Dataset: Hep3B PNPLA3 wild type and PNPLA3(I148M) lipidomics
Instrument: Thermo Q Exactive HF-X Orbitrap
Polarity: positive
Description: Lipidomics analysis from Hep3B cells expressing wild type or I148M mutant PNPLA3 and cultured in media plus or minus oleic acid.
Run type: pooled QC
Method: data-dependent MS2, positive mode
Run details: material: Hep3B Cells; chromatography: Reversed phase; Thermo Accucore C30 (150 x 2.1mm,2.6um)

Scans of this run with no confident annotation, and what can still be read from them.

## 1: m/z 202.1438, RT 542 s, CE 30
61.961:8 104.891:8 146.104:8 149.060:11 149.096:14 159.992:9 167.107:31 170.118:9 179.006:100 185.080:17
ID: Best ion formula, uncertain: C10H20NO3+. The call may need more than this one scan. Some main peaks are unassigned, so the spectrum may be mixed. The spectrum may be mixed.

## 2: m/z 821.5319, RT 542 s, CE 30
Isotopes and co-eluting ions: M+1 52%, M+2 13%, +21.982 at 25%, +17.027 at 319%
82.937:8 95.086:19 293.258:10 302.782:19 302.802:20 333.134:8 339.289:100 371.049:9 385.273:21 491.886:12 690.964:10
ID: Best ion formula, uncertain: C46H78O10P+.

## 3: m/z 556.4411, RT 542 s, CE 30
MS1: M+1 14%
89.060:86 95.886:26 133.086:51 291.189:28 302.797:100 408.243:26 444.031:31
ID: Best ion formula, uncertain: C28H62NO9+. Some main peaks are unassigned, so the spectrum may be mixed.
